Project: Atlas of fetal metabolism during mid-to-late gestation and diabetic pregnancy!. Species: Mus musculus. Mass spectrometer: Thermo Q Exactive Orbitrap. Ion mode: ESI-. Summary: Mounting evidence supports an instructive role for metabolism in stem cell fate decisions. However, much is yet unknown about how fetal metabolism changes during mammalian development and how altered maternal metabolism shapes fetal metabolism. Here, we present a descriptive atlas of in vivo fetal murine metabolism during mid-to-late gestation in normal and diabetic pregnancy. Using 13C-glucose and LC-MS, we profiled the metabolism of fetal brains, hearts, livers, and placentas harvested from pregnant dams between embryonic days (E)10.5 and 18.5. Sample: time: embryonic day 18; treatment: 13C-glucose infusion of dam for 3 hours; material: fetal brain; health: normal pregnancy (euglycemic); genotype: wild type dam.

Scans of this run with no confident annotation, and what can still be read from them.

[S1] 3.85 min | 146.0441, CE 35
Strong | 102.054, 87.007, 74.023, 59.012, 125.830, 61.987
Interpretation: Ion formula probably C5H8NO4-. The call may need more than this one scan. The spectrum may be mixed.

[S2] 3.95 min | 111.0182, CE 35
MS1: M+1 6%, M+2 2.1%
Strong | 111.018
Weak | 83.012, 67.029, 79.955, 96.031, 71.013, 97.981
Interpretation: Reads as inorganic or metal-containing ion. This scan alone may not settle the call. Confidence 0.78.

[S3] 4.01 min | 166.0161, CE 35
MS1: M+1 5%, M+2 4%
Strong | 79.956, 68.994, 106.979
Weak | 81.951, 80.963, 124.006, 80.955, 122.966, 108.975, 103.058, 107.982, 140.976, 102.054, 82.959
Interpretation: Reads as inorganic or metal-containing ion. Confidence 0.80.

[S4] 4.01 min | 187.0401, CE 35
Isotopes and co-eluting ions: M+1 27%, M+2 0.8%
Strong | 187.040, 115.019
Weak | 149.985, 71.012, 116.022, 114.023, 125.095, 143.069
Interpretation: Ranked ion formulas (unconfirmed): C11H7O3-, score 0.62. The first would be C11H8O3 as [M-H]-.

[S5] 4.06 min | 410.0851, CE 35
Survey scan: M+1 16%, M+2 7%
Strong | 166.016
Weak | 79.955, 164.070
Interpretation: Ranked ion formulas (unconfirmed): C19H15F3NO6-, score 0.20.

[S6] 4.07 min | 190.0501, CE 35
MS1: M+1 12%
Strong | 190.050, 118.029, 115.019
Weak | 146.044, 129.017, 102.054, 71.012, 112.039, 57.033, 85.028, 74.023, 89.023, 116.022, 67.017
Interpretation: C10H8NO3-; most likely C10H9NO3 as [M-H]-. No structure assigned.

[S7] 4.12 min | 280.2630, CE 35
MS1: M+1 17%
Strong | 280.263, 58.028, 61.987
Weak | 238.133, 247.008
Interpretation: Ion formula probably C18H34NO-. Much of the strong signal is not assigned to this ion.

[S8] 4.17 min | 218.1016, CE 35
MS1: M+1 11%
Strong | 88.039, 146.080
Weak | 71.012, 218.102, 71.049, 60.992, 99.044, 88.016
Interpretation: Best structure, with high confidence: pantothenic acid, CC(C)(CO)C(O)C(=O)NCCC(=O)O (C9H17NO5, [M-H]-).

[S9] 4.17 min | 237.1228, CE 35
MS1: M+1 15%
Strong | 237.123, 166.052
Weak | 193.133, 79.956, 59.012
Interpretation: Ion formula probably C12H17N2O3-. This scan alone may not settle the call.

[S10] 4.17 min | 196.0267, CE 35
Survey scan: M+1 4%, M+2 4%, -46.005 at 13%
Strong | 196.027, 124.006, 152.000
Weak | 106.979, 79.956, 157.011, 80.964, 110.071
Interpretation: Composition C5H10NO5S-; not identified further.

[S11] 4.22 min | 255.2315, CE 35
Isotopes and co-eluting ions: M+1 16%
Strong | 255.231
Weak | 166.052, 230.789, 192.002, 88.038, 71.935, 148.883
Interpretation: Ion formula probably C16H31O2-.

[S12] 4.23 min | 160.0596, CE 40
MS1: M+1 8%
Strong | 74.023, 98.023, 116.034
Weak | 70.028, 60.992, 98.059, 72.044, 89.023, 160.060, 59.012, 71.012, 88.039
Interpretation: [M-H]- of C6H11NO4, probably N-acetyl-threonine, CC(=O)NC(C(=O)O)C(C)O. Much of the strong signal is not assigned to this ion.

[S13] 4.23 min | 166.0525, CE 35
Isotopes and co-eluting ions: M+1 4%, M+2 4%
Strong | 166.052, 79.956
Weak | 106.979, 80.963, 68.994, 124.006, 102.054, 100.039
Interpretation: Reads as inorganic or metal-containing ion. This scan alone may not settle the call. Confidence 0.78.

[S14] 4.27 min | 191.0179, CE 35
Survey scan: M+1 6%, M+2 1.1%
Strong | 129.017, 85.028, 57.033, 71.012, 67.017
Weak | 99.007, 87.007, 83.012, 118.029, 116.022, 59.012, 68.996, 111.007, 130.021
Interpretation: Composition C6H7O7-; not identified further. Much of the strong signal is not assigned to this ion.

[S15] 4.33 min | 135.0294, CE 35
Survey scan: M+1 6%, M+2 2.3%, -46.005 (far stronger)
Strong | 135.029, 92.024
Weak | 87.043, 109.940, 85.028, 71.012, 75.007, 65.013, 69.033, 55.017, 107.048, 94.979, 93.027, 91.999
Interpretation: Ion formula probably C4H7O5-. The call may need more than this one scan.
